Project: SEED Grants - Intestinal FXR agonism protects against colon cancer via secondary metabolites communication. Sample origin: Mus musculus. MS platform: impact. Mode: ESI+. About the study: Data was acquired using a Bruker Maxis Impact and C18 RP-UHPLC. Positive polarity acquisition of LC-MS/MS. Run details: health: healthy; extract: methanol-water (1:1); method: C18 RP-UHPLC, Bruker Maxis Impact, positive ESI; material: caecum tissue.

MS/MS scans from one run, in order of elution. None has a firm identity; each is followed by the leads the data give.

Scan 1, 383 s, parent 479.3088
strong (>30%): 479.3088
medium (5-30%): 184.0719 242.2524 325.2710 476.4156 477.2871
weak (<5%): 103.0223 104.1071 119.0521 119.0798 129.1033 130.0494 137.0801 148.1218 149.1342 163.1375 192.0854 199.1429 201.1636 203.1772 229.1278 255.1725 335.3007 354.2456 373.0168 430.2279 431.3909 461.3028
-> Neutral losses: H2O to 461.3028. By mass alone: 149.1342 C11H17+, 119.0798 C4H11N2O2+, 104.1071 C5H14NO+.

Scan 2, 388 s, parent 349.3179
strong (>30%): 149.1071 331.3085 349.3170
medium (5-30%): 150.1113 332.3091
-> Neutral losses: H2O to 331.3085. Composition C22H41N2O+; not identified further. A better scan would help confirm this.

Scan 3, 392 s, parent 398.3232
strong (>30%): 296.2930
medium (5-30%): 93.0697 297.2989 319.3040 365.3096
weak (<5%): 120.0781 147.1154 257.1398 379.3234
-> Composition C23H44NO4+; not identified further. A better scan would help confirm this.

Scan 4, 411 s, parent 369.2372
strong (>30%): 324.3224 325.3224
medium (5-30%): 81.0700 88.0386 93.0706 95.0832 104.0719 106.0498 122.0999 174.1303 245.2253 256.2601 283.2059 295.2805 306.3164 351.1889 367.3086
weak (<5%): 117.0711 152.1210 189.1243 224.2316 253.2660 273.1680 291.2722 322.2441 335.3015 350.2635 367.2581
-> Tentative composition C17H38O6P+. May be an in-source fragment. Some main peaks are unassigned, so the spectrum may be mixed.

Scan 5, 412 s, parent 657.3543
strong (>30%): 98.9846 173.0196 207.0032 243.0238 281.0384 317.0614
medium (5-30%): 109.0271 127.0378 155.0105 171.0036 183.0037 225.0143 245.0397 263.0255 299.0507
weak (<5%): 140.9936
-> Ranked ion formulas (unconfirmed): C37H54O8P+ (score 0.26, explains 96%).

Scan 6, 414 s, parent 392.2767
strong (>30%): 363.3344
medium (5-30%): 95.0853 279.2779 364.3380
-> Tentative composition C23H38NO4+. A better scan would help confirm this. Some main peaks are unassigned, so the spectrum may be mixed.

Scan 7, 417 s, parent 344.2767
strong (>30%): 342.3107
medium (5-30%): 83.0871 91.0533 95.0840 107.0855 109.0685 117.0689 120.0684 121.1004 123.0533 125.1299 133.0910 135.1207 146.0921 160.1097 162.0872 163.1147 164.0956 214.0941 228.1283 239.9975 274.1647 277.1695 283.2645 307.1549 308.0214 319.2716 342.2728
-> Composition C19H38NO4+; not identified further. A better scan would help confirm this. Some main peaks are unassigned, so the spectrum may be mixed.

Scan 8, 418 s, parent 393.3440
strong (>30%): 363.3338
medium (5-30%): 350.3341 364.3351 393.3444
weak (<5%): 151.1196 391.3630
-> Neutral losses: CH2O to 363.3338. Ranked ion formulas (unconfirmed): C24H45N2O2+ (score 0.14, explains 47%).

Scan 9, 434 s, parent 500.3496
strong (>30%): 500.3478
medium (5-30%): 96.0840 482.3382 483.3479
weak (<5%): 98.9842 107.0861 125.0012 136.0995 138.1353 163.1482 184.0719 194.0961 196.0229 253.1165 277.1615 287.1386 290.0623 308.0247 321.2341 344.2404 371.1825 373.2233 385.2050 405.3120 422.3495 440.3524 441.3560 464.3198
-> Neutral losses: H2O to 482.3382. By mass alone: 107.0861 C8H11+.

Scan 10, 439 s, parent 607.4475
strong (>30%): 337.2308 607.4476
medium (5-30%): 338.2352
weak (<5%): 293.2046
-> Tentative composition C34H64NaO7+.

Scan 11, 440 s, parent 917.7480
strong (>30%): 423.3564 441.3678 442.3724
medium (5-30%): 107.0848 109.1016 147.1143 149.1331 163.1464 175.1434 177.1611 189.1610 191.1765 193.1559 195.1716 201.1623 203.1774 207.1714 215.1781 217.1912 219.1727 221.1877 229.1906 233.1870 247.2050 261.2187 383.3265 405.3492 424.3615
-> Tentative composition C60H101O6+. A better scan would help confirm this.

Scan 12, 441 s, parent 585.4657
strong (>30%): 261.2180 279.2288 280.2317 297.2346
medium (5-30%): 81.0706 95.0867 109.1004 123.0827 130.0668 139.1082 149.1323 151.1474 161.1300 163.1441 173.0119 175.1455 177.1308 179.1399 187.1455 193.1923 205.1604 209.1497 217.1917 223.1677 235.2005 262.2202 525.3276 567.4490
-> Tentative composition C34H65O7+. A better scan would help confirm this.

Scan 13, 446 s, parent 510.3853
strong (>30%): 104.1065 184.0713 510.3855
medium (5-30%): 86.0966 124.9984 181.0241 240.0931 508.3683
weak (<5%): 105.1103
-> Main product ions: 184.0713 C5H15NO4P+, 181.0241 C5H10O5P+, 124.9984 C2H6O4P+, 104.1065 C5H14NO+, 86.0966 C5H12N+. Probably LPC O-18:0, C26H56NO6P, as [M+H]+.

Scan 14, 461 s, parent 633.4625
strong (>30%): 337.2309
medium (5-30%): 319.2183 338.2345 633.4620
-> Likely formula C36H66O7 ([M+Na]+, ion C36H66NaO7+).
Structure candidates for C36H66O7 [M+Na]+, most likely first: CCCCCC=CCC(O)C(O)CCCCCCCC(=O)OC(CCCCCCCC(=O)O)C(O)CC=CCCCCC (in silico), p=0.06; CCCCCC=CCC(O)C(O)CCCCCCCC(=O)OC(CC=CCCCCC)C(O)CCCCCCCC(=O)O (in silico), p=0.03; CCCCCCC(O)CC=CCCCCCCC(O)C(=O)OC(CCCCCCC=CCC(O)CCCCCC)C(=O)O (in silico), p=0.03; something else, p=0.88

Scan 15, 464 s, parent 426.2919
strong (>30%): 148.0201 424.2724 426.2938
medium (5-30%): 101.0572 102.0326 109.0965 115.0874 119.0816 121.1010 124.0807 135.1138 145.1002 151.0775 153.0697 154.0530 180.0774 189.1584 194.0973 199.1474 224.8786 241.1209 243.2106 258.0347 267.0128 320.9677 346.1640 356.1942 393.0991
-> Tentative composition C25H41NNaO3+. This ion alone may not settle the call. Some main peaks are unassigned, so the spectrum may be mixed.
